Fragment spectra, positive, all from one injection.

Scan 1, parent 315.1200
69.0709 (8) [C5H9+]; 71.0502 (6) [C4H7O+]; 71.0864 (12) [C5H11+]; 73.0658 (20) [C4H9O+]; 81.0709 (12) [C6H9+]; 83.0498 (7) [C5H7O+]; 83.0867 (8) [C6H11+]; 87.0449 (11) [C4H7O2+]; 95.0499 (6) [C6H7O+]; 95.0864 (12) [C7H11+]; 97.1021 (11) [C7H13+]; 99.0449 (7) [C5H7O2+]; 101.0240 (7) [C4H5O3+]; 101.0605 (18) [C5H9O2+]; 105.0708 (9) [C8H9+]; 109.0290 (24) [C6H5O2+]; 109.1018 (11) [C8H13+]; 111.0445 (17) [C6H7O2+]; 115.0395 (12) [C5H7O3+]; 115.0758 (53) [C6H11O2+]; 123.1171 (7) [C9H15+]; 143.0707 (9); 145.0500 (10) [C6H9O4+]; 171.0659 (12) [C8H11O4+]; 253.1226 (41); 254.1255 (6); 299.1268 (9); 315.1206 (100) [C16H20NaO5+ (precursor)]
Assignment: Likely formula C16H20O5 ([M+Na]+, ion C16H20NaO5+). This ion alone may not settle the call. Elutes at 649 s.

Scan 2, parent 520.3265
73.0658 (13) [C4H9O+]; 76.0403 (33) [C2H6NO2+]; 89.0605 (16); 90.0558 (25) [C3H8NO2+]; 101.0604 (14) [C5H9O2+]; 105.0706 (17) [C8H9+]; 107.0498 (18) [C7H7O+]; 115.0758 (100) [C6H11O2+]; 135.1172 (12) [C10H15+]; 147.1173 (12) [C11H15+]; 158.0815 (19) [C7H12NO3+]; 161.1327 (16) [C12H17+]; 201.1642 (13) [C15H21+]; 209.1333 (16) [C16H17+]; 211.1488 (16) [C16H19+]; 215.1794 (19) [C16H23+]; 229.1591 (16) [C16H21O+]; 319.2420 (23); 321.2578 (38) [C24H33+]; 322.2617 (12); 337.2528 (48) [C24H33O+]; 339.2679 (66) [C24H35O+]; 340.2717 (14); 379.1225 (17); 414.3014 (75) [C26H40NO3+]; 415.3046 (28); 426.3004 (26) [C27H40NO3+]; 468.3482 (13)
Assignment: Likely formula C29H45NO7 ([M+H]+, ion C29H46NO7+). Elutes at 650 s.
Possible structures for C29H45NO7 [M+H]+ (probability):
0.10 CC(=O)C(=O)OC1CCC2(C)C(CCC3C2CC(O)C2(C)C(C(C)CCC(=O)NCC(=O)O)CCC32)C1 (in silico)
0.90 not listed

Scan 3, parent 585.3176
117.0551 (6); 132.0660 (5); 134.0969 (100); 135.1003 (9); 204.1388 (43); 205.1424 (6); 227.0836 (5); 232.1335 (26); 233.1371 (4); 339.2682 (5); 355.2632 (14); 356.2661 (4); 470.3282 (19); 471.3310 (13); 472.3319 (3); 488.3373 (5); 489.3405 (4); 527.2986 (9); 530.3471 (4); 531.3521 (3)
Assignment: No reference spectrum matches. No confident formula. Low-mass fragments fit 134.0969 C9H12N+, 132.0660 C5H10NO3+, 117.0551 C5H9O3+. Elutes at 651 s.

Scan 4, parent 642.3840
84.0817 (7) [C5H10N+]; 105.0708 (10) [C8H9+]; 115.0758 (7) [C6H11O2+]; 117.0550 (46) [C5H9O3+]; 134.0973 (10) [C9H12N+]; 135.0810 (7) [C9H11O+]; 175.0603 (25) [C7H11O5+]; 209.1330 (13) [C16H17+]; 213.1647 (11) [C16H21+]; 227.0842 (7); 227.1420 (11); 227.1793 (6) [C17H23+]; 319.2422 (49) [C24H31+]; 320.2445 (11); 337.2530 (100) [C24H33O+]; 338.2570 (33); 355.2626 (36) [C24H35O2+]; 356.2677 (13); 357.2763 (4); 411.2905 (4); 429.3012 (9) [C27H41O4+]; 471.3107 (74); 472.3131 (26); 529.3162 (60) [C31H45O7+]; 530.3210 (21); 554.3461 (8); 556.3616 (10); 640.3184 (16)
Assignment: Tentative composition C33H56NO11+. Elutes at 654 s.

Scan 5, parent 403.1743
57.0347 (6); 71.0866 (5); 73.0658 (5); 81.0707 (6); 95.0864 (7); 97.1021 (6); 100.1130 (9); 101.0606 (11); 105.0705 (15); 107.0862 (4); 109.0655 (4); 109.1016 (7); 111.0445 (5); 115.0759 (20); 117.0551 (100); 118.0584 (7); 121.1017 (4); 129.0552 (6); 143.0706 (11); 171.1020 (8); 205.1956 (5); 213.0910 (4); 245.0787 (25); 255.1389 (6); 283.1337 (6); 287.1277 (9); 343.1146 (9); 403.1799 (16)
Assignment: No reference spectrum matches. No confident formula. Low-mass fragments fit 129.0552 C6H9O3+, 117.0551 C5H9O3+, 115.0759 C6H11O2+, 109.1016 C8H13+, 105.0705 C8H9+, 101.0606 C5H9O2+, 100.1130 C6H14N+, 97.1021 C7H13+, 95.0864 C7H11+, 81.0707 C6H9+. Elutes at 654 s.

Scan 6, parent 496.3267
101.0605 (3); 105.0704 (4) [C8H9+]; 115.0759 (4) [C6H11O2+]; 143.0704 (3); 159.1169 (3); 213.1643 (3); 245.1539 (6) [C16H21O2+]; 247.1691 (4); 319.2433 (4) [C24H31+]; 332.1105 (4); 337.2531 (9) [C24H33O+]; 355.2633 (100) [C24H35O2+]; 356.2666 (27); 357.2699 (4); 427.3202 (9); 443.2784 (6) [C27H39O5+]
Assignment: [M+NH4]+ of C27H42O7; a weak lead is CC(=O)C(=O)OC1CCC2(C)C(C1)CC(O)C1C2CC(O)C2(C)C(C(C)CCC(=O)O)CCC12 or something close to it. Class: Steroids and steroid derivatives. Elutes at 654 s.
Possible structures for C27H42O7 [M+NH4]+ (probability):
0.36 CC(=O)C(=O)OC1CCC2(C)C(C1)CC(O)C1C2CC(O)C2(C)C(C(C)CCC(=O)O)CCC12
0.03 COC(=O)CCC(C)C1CCC2C3C(OC=O)CC4CC(O)CCC4(C)C3CC(OC=O)C12C
0.61 not listed

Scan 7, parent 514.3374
59.0503 (10) [C3H7O+]; 73.0658 (5) [C4H9O+]; 100.1129 (4); 101.0604 (4) [C5H9O2+]; 103.0758 (4) [C5H11O2+]; 105.0704 (6) [C8H9+]; 115.0756 (7) [C6H11O2+]; 117.0549 (6) [C5H9O3+]; 134.0969 (5); 135.0810 (4) [C9H11O+]; 135.1174 (4); 141.1138 (3); 143.0707 (8); 159.1171 (3); 203.1796 (3); 245.1538 (5) [C16H21O2+]; 247.1691 (3); 319.2414 (4); 337.2537 (7) [C24H33O+]; 355.2634 (100) [C24H35O2+]; 356.2664 (29); 373.2752 (5) [C24H37O3+]; 394.1381 (5); 396.1914 (25); 443.2794 (7) [C27H39O5+]
Assignment: Likely formula C27H44O8 ([M+NH4]+, ion C27H48NO8+). Class: Steroids and steroid derivatives. Elutes at 655 s.
Possible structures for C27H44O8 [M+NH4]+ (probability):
0.09 CC(CCC(=O)OC(=O)C(O)CO)C1CCC2C3C(O)CC4CC(O)CCC4(C)C3CC(O)C12C
0.04 CC(CCC(=O)O)C1CCC2C3C(O)CC4CC(OC(=O)OCCO)CCC4(C)C3CC(O)C12C (in silico)
0.87 not listed

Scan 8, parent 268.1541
73.0659 (9) [C4H9O+]; 81.0709 (4) [C6H9+]; 86.0973 (6) [C5H12N+]; 91.0551 (5) [C7H7+]; 95.0864 (5) [C7H11+]; 97.1020 (4); 105.0706 (15) [C8H9+]; 107.0498 (11) [C7H7O+]; 113.9643 (6); 115.0758 (100) [C6H11O2+]; 116.0792 (8); 117.0551 (4) [C5H9O3+]; 123.1175 (3); 135.0213 (9); 135.0810 (3); 136.0622 (15); 139.0755 (5) [C8H11O2+]; 151.0391 (3); 153.0528 (4); 181.0862 (5) [C10H13O3+]; 191.1073 (5) [C12H15O2+]; 227.1394 (10); 228.1422 (11)
Assignment: Tentative composition C14H22NO4+. Elutes at 656 s.

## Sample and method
Source: Fusarium fujikuroi
MS platform: Q Exactive
Study design: Fusarium fujikuroi was grown in high- or low-nitrogen ICI medium, with or without conditioned medium from Ralstonia solanacearum GMI1000 or its ralsolamycin-deficient ΔrmyA mutant. The study asks how the bacterial lipopeptide ralsolamycin changes fungal secondary metabolite production.
This injection: material: culture extract; medium: high-nitrogen ICI medium (60 mM NH4NO3); treatment: unconditioned medium control
Dataset: Fusarium
Keywords: Co-Culture 10% ICI 100% ICI
Repository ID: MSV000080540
